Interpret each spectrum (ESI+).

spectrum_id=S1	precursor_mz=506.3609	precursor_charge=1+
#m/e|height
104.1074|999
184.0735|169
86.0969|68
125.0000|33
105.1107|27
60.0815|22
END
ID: Assigned ions: 184.0735 C5H15NO4P+, 104.1074 C5H14NO+, 86.0969 C5H12N+. Likely the lipid LPC O-18:2 (C26H52NO6P, [M+H]+). Retention 1501 s.

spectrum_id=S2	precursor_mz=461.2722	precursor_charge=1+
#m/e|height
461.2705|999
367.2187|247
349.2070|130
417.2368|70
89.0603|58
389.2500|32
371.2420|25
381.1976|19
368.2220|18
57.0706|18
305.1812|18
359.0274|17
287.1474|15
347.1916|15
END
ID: Low-mass fragments fit 89.0603 C4H9O2+, 57.0706 C4H9+. No confident formula. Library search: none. Retention 1508 s.

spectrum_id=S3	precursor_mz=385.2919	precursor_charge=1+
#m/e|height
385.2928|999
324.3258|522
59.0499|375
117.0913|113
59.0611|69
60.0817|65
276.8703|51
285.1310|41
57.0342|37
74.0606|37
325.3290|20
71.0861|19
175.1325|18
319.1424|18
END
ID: Low-mass fragments fit 117.0913 C6H13O2+, 74.0606 C3H8NO+, 59.0611 C2H7N2+. No confident formula. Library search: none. Retention 1508 s.

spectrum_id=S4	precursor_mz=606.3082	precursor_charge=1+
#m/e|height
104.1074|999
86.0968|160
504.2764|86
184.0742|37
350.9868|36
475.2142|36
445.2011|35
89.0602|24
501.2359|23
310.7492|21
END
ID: Low-mass fragments fit 104.1074 C5H14NO+, 86.0968 C5H12N+. No confident formula. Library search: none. Retention 1534 s.

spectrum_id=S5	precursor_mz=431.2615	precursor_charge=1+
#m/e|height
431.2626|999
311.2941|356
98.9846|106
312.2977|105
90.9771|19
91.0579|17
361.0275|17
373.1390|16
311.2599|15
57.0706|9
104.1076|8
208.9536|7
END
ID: Ion formula C20H40NaO8+; adduct and structure open. Another ion of the same compound would help confirm this. Retention 1498 s.

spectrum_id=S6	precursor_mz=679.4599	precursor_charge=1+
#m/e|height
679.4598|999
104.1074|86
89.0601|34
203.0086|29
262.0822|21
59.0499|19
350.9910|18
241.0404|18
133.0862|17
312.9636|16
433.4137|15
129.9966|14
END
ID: Ion formula C33H68NaO12+; adduct and structure open. Another ion of the same compound would help confirm this. Retention 1532 s.

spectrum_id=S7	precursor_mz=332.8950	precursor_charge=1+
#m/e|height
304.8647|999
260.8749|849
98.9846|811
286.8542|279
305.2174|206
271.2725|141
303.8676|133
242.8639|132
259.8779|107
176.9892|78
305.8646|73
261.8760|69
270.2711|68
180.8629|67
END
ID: Reads as inorganic or metal-containing ion. Retention 1510 s.

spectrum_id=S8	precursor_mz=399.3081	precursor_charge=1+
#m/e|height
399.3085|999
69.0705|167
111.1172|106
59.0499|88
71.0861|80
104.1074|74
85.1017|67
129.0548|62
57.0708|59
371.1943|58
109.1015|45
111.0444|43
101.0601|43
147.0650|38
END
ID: Low-mass fragments fit 111.1172 C8H15+, 71.0861 C5H11+, 69.0705 C5H9+. No confident formula. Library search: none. Retention 1539 s.

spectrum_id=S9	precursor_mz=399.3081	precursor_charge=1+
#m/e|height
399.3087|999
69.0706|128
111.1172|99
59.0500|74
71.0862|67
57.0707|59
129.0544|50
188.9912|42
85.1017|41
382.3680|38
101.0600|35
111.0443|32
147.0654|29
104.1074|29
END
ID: Low-mass fragments fit 111.1172 C8H15+, 71.0862 C5H11+, 69.0706 C5H9+. No confident formula. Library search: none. Retention 1496 s.

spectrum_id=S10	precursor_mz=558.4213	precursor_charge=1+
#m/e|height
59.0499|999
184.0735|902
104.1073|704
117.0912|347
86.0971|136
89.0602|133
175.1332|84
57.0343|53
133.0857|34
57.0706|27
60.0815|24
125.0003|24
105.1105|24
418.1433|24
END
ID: Low-mass fragments fit 117.0912 C6H13O2+, 104.1073 C5H14NO+, 86.0971 C5H12N+. No confident formula. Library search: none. Retention 1528 s.

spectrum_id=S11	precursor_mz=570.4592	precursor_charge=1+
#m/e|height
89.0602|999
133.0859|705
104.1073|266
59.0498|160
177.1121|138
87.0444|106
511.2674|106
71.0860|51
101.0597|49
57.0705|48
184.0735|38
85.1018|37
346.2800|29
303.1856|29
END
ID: Best ion formula, uncertain: C29H64NO9+. Retention 1520 s.

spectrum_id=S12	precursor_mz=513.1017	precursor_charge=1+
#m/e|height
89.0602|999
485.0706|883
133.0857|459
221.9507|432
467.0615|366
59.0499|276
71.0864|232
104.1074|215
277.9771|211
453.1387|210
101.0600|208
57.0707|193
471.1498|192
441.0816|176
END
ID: Neutral losses: C2H6O to 467.0615. Low-mass fragments fit 104.1074 C5H14NO+, 101.0600 C5H9O2+, 89.0602 C4H9O2+. No confident formula. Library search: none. Retention 1500 s.

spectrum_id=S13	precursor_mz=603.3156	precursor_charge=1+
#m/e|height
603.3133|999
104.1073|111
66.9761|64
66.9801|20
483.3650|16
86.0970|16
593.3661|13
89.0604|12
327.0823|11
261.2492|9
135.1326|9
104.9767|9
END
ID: Low-mass fragments fit 104.1073 C5H14NO+, 89.0604 C4H9O2+, 86.0970 C5H12N+. No confident formula. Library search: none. Retention 1535 s.

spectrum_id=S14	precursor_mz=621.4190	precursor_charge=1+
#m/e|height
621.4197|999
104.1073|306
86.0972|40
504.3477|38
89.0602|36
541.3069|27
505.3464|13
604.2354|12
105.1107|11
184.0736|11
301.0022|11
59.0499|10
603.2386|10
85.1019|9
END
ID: Low-mass fragments fit 104.1073 C5H14NO+, 89.0602 C4H9O2+, 86.0972 C5H12N+. No confident formula. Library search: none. Retention 1537 s.

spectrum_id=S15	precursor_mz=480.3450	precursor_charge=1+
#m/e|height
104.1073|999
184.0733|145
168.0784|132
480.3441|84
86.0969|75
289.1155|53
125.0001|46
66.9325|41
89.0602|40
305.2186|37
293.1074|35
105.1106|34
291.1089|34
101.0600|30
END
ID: Likely formula C24H50NO6P ([M+H]+, ion C24H51NO6P+). Retention 1498 s.

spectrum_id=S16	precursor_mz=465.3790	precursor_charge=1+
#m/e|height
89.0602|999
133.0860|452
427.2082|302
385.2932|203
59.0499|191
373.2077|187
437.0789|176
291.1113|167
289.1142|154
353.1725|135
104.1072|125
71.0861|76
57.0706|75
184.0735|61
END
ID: Peaks explained: 71.0861 C5H11+, 59.0499 C3H7O+, 57.0706 C4H9+. Best ion formula, uncertain: C25H53O7+. Retention 1496 s.
Ranked candidates for C25H52O7 [M+H]+: 31% CCCCCCCCCCCCCOCCOCCOCCOCCOCCOCCO; 69% none of these

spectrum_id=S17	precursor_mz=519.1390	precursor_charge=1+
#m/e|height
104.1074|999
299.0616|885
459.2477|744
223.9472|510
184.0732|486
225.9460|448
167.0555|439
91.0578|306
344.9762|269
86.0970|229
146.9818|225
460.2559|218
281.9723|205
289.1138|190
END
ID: Reads as siloxane background ion. A better scan would help confirm this. Retention 1509 s.

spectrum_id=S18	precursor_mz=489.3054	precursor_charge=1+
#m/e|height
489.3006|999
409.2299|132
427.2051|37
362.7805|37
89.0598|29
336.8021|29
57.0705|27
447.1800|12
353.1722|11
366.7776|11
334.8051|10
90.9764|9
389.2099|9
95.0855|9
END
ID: Low-mass fragments fit 95.0855 C7H11+, 89.0598 C4H9O2+, 57.0705 C4H9+. No confident formula. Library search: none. Retention 1514 s.

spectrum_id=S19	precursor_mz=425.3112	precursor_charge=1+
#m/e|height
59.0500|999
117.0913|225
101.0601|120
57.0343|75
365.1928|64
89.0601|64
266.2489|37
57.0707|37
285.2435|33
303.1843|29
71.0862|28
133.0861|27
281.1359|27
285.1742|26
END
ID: [M+H]+ of C21H44O8, probably PPG (7), CC(O)COC(C)COC(C)COC(C)COC(C)COC(C)COC(C)CO. Likely class: Organooxygen compounds. Retention 1524 s.
Ranked candidates for C21H44O8 [M+H]+: 71% PPG (7), CC(O)COC(C)COC(C)COC(C)COC(C)COC(C)COC(C)CO; 29% none of these

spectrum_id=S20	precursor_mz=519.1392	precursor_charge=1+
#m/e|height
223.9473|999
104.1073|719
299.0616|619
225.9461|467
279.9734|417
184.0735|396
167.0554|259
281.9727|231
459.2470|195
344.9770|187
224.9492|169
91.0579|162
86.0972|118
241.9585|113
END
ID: Reads as siloxane background ion. A better scan would help confirm this. Retention 1541 s.

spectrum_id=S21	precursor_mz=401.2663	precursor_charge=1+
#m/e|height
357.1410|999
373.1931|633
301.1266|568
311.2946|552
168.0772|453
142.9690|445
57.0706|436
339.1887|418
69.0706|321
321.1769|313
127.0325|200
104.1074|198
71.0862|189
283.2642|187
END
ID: Best ion formula, uncertain: C23H38NaO4+. Another ion of the same compound would help confirm this. Retention 1534 s.

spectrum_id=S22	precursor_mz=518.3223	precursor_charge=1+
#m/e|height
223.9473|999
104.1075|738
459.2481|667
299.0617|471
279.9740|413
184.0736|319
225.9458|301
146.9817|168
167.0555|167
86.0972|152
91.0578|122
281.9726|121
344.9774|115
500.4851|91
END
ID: Peaks explained: 459.2481 C21H41NaO7P+, 146.9817 C2H5NaO4P+, 104.1075 C5H14NO+, 86.0972 C5H12N+. Ion formula C24H50NNaO7P+; adduct and structure open. Retention 1519 s.

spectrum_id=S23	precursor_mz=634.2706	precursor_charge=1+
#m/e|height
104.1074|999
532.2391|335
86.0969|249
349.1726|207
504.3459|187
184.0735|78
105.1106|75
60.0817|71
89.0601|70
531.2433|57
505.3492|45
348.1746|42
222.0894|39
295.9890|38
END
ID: Low-mass fragments fit 104.1074 C5H14NO+, 89.0601 C4H9O2+, 86.0969 C5H12N+. No confident formula. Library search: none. Retention 1538 s.

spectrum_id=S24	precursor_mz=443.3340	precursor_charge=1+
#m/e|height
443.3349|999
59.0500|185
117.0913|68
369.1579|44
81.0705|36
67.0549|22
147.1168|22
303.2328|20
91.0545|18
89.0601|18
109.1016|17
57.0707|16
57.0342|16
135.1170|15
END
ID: Low-mass fragments fit 117.0913 C6H13O2+, 81.0705 C6H9+, 67.0549 C5H7+. No confident formula. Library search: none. Retention 1504 s.

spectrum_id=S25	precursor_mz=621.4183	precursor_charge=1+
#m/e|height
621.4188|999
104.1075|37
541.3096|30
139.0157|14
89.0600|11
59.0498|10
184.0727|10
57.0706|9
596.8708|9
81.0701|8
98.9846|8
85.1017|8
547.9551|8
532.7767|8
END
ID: Ion formula C30H62NaO11+; adduct and structure open. Another ion of the same compound would help confirm this. Retention 1499 s.

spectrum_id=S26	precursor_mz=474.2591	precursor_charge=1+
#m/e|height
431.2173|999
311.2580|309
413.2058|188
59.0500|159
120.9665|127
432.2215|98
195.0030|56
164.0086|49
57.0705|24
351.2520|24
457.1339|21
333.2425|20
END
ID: Peaks explained: 431.2173 C19H37NaO7P+, 311.2580 C19H35O3+, 195.0030 C3H9NaO6P+, 164.0086 C2H8NNaO4P+, 59.0500 C3H7O+. A weak lead: LPE 16:1, C21H42NO7P, [M+Na]+. Retention 1509 s.

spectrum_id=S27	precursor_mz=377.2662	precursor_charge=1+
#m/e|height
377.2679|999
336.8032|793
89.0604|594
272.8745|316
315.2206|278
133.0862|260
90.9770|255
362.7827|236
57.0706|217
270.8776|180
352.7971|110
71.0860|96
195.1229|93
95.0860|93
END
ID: Low-mass fragments fit 133.0862 C6H13O3+, 89.0604 C4H9O2+, 57.0706 C4H9+. No confident formula. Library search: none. Retention 1507 s.

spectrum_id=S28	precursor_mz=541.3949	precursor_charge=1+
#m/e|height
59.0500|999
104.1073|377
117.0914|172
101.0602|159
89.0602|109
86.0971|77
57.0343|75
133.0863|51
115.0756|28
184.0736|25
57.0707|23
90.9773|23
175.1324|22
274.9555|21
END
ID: [M+H]+ of C27H56O10; probably PPG (9), CC(O)COC(C)COC(C)COC(C)COC(C)COC(C)COC(C)COC(C)COC(C)CO or a near isomer. Likely class: Organooxygen compounds. Retention 1539 s.
Ranked candidates for C27H56O10 [M+H]+: 38% PPG (9), CC(O)COC(C)COC(C)COC(C)COC(C)COC(C)COC(C)COC(C)COC(C)CO; 62% none of these

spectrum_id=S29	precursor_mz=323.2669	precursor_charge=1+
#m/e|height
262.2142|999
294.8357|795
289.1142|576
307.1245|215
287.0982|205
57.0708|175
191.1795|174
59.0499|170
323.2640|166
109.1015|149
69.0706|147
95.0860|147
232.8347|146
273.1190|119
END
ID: Low-mass fragments fit 109.1015 C8H13+, 95.0860 C7H11+, 69.0706 C5H9+. No confident formula. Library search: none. Retention 1537 s.

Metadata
Species: Bathymodiolus puteoserpentis
Instrument: Q Exactive
Preparation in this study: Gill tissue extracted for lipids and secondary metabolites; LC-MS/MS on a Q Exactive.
Material: gill tissue
Project: Bathymodiolus comp
